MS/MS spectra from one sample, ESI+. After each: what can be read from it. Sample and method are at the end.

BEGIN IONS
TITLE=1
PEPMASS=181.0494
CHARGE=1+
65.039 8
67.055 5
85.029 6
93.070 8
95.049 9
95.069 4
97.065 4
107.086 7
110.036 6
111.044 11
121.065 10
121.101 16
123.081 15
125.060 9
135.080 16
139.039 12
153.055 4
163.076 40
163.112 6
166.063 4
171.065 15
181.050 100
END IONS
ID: Composition C9H9O4+; not identified further. RT 123 s.

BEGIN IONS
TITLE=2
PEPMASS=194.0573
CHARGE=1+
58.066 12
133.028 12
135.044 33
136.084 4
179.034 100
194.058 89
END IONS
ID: Probably not a sample metabolite as such: calcium adduct ion, CaC4H14N2O4+. Confidence 0.63. RT 123 s.

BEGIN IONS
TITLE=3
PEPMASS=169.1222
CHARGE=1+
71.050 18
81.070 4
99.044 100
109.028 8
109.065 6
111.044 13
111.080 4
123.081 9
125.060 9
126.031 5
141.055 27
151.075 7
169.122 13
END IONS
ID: C10H17O2+; most likely C10H16O2 as [M+H]+. No structure assigned. Confidence 0.86. RT 123 s.
Peaks:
- 71.050 C4H7O+ loss of C6H10O
- 81.070 C6H9+ loss of C4H8O2
- 99.044 C5H7O2+ loss of C5H10
- 109.065 C7H9O+ loss of C3H8O
- 111.044 C6H7O2+ loss of C4H10
- 111.080 C7H11O+ loss of C3H6O
- 123.081 C8H11O+ loss of C2H6O
- 125.060 C7H9O2+ loss of C3H8
- 169.122 C10H17O2+ precursor

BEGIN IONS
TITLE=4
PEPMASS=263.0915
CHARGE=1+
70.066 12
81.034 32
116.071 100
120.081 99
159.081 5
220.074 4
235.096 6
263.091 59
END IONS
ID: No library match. No formula scored well. By mass alone: 120.081 C8H10N+, 116.071 C5H10NO2+, 81.034 C5H5O+, 70.066 C4H8N+. RT 125 s.

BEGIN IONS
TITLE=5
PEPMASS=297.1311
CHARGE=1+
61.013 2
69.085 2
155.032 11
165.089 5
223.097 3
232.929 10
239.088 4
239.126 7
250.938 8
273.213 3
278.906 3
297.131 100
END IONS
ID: Best ion formula, uncertain: C13H22NaO6+. A better scan would help confirm this. Confidence 0.83. RT 127 s.
Peaks:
- 155.032 C5H8NaO4+ loss of C8H14O2
- 165.089 C8H14NaO2+ loss of C5H8O4
- 223.097 C12H15O4+ loss of CH7NaO2
- 239.088 C10H16NaO5+ loss of C3H6O
- 239.126 C11H20NaO4+ loss of C2H2O2
- 297.131 C13H22NaO6+ precursor

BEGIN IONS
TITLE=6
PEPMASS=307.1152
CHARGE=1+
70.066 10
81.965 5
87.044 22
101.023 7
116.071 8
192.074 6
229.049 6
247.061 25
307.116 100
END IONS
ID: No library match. No formula scored well. By mass alone: 116.071 C5H10NO2+, 101.023 C4H5O3+, 87.044 C4H7O2+, 70.066 C4H8N+. RT 127 s.

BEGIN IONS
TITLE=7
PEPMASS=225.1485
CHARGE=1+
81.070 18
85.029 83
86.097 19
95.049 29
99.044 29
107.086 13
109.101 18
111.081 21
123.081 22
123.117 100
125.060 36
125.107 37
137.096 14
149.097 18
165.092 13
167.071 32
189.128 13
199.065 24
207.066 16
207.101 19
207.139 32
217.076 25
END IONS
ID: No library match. No formula scored well. Neutral losses: 2 H2O to 189.128. By mass alone: 165.092 C10H13O2+, 137.096 C9H13O+, 125.060 C7H9O2+, 123.117 C9H15+, 123.081 C8H11O+, 111.081 C7H11O+, 109.101 C8H13+, 107.086 C8H11+, 99.044 C5H7O2+, 95.049 C6H7O+, 86.097 C5H12N+, 85.029 C4H5O2+, 81.070 C6H9+. RT 127 s.

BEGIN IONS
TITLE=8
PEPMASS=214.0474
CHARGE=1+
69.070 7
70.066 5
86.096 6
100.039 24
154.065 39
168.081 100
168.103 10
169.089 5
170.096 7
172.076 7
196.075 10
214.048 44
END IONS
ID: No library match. No formula scored well. By mass alone: 100.039 C4H6NO2+. RT 129 s.

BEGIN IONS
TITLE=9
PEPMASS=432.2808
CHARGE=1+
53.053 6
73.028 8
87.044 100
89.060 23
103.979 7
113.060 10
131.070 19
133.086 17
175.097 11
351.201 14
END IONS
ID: Likely Nonaethylene glycol, OCCOCCOCCOCCOCCOCCOCCOCCOCCO (C18H38O10, [M+NH4]+). Likely class: Organooxygen compounds. Confidence 0.77. RT 131 s.
Peaks:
- 73.028 C3H5O2+
- 87.044 C4H7O2+
- 89.060 C4H9O2+ (piece *CCOCCO)
- 113.060 C6H9O2+
- 131.070 C6H11O3+
- 133.086 C6H13O3+ (piece *CCOCCOCCO)
- 175.097 C8H15O4+
- 351.201 C16H31O8+ loss of C2H11NO2
Ranked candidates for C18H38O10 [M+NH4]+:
- Nonaethylene glycol, OCCOCCOCCOCCOCCOCCOCCOCCOCCO (77%)
- not listed (23%)

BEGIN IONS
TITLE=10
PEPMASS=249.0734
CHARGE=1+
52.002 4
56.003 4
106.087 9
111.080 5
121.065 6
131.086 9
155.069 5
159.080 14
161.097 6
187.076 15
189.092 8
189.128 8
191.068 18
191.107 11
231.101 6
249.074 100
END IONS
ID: Best ion formula, uncertain: C11H14NaO5+. A better scan would help confirm this. RT 132 s.

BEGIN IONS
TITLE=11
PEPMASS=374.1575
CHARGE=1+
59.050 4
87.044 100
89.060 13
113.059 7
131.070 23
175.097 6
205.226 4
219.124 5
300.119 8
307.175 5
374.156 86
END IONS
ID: C18H25NNaO6+; most likely C18H25NO6 as [M+Na]+. No structure assigned. Another ion of the same compound would help confirm this. Confidence 0.79. RT 132 s.
Peaks:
- 59.050 C3H7O+
- 87.044 C4H7O2+
- 89.060 C4H9O2+
- 113.059 C6H9O2+
- 131.070 C6H11O3+
- 175.097 C8H15O4+ loss of C10H10NNaO2
- 219.124 C10H19O5+ loss of C8H6NNaO
- 374.156 C18H25NNaO6+ precursor

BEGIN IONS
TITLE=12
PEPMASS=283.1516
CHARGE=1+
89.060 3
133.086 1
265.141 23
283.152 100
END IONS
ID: Best ion formula, uncertain: C13H24NaO5+. Confidence 0.82. RT 134 s.
Peaks:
- 89.060 C4H9O2+ loss of C9H15NaO3
- 133.086 C6H13O3+ loss of C7H11NaO2
- 265.141 C13H22NaO4+ loss of H2O
- 283.152 C13H24NaO5+ precursor

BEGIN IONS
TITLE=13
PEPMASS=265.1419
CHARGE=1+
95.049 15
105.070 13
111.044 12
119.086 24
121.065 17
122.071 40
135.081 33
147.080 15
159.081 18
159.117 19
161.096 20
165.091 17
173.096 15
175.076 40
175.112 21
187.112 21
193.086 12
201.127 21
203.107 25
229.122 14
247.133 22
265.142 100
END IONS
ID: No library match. No formula scored well. Neutral losses: 2 H2O to 229.122, CH2O2 + H2O to 201.127. By mass alone: 159.117 C12H15+, 135.081 C9H11O+, 122.071 C6H8N3+, 121.065 C8H9O+, 119.086 C9H11+, 111.044 C6H7O2+, 105.070 C8H9+, 95.049 C6H7O+. RT 134 s.

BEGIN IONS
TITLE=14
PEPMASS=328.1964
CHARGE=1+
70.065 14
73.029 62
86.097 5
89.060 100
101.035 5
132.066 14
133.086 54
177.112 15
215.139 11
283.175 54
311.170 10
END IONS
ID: Likely O=COCCOCCOCCOCCOCCOCCO (C13H26O8, [M+NH4]+). Likely class: Carboxylic acids and derivatives. Confidence 0.73. RT 135 s.
Peaks:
- 73.029 C3H5O2+
- 89.060 C4H9O2+ (piece *CCOCCO)
- 133.086 C6H13O3+ (piece *CCOCCOCCO)
- 177.112 C8H17O4+ (piece *CCOCCOCCOCCO)
- 283.175 C12H27O7+ loss of CH3NO
- 311.170 C13H27O8+ loss of NH3
Ranked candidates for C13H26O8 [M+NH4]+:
- O=COCCOCCOCCOCCOCCOCCO (73%)
- not listed (27%)

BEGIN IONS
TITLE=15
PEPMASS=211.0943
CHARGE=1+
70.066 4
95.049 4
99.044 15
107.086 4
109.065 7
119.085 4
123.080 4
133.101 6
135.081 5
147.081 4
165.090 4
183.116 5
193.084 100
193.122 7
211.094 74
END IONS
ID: C9H16NaO4+; most likely C9H16O4 as [M+Na]+. No structure assigned. Confidence 0.76. RT 135 s.
Peaks:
- 95.049 C6H7O+ loss of C3H9NaO3
- 99.044 C5H7O2+ loss of C4H9NaO2
- 107.086 C8H11+ loss of CH5NaO4
- 109.065 C7H9O+ loss of C2H7NaO3
- 119.085 C9H11+ loss of H5NaO4
- 123.080 C8H11O+ loss of CH5NaO3
- 135.081 C9H11O+ loss of H5NaO3
- 193.084 C9H14NaO3+ loss of H2O
- 211.094 C9H16NaO4+ precursor
Ranked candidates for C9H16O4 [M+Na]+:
- Azelaic acid, O=C(O)CCCCCCCC(=O)O (30%)
- Eucommiol, OCCC1C(CO)=C(CO)CC1O (5%)
- not listed (65%)

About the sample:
Species: Homo sapiens
Mass spectrometer: Q Exactive
Study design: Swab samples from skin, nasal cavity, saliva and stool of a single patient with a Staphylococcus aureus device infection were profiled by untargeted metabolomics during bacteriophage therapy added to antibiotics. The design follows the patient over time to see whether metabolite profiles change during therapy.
Material: feces swab
Clinical group: Staphylococcus aureus device infection
Treatment: bacteriophage therapy with antibiotics
Time: day 25
Method: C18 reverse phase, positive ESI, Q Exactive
Extract: ethanol-water (9:1)
Dataset: Bacteriophage
Keywords: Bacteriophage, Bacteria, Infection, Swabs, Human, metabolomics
